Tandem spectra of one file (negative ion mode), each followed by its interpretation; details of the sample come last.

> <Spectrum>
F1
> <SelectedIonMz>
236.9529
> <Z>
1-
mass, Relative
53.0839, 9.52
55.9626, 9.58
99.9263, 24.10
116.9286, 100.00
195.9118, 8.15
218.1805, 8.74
Likely inorganic or metal-containing ion. This scan alone may not settle the call. Observed at 13.8 min. CE 77.

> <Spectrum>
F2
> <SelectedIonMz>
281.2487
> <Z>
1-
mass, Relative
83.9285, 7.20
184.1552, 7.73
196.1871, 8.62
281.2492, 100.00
The ion is C18H33O2-. Observed at 13.8 min. CE 77.

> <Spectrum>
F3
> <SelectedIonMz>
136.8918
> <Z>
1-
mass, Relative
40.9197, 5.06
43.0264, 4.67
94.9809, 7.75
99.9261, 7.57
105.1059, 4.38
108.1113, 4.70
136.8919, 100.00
Likely inorganic or metal-containing ion. This scan alone may not settle the call. The spectrum may be mixed. Observed at 13.8 min. CE 77.

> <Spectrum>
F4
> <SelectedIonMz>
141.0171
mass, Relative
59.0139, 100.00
Tentative composition C4H6NaO4-. Another ion of the same compound would help confirm this. Observed at 13.8 min. CE 77.
Peak assignments: 59.0139 = C2H3O2- loss of C2H3NaO2

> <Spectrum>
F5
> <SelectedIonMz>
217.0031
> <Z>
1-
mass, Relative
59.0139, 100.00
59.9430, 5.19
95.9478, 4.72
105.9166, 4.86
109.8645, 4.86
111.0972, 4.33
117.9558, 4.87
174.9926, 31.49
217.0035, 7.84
Mass differences fit C2H2O to 174.9926. Observed at 13.8 min. CE 77.

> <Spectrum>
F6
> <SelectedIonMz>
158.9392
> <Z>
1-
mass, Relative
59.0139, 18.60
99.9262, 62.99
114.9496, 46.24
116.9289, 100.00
Likely inorganic or metal-containing ion. Observed at 13.8 min. CE 77.

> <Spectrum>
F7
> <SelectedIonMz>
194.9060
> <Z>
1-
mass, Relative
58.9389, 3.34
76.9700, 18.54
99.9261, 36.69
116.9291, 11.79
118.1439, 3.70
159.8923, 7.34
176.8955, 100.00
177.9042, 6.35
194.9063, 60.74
Likely inorganic or metal-containing ion. Observed at 13.8 min. CE 77.

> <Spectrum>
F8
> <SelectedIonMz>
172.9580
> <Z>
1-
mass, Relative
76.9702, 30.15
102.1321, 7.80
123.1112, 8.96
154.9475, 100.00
Likely inorganic or metal-containing ion. Observed at 13.8 min. CE 77.

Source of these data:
Species: Escherichia coli
Mass spectrometer: Thermo Orbitrap Exploris 240
Material: bacterial cell pellet
Dose: 4x MIC
Time: 4 h
Strain: clinical isolate
Dataset: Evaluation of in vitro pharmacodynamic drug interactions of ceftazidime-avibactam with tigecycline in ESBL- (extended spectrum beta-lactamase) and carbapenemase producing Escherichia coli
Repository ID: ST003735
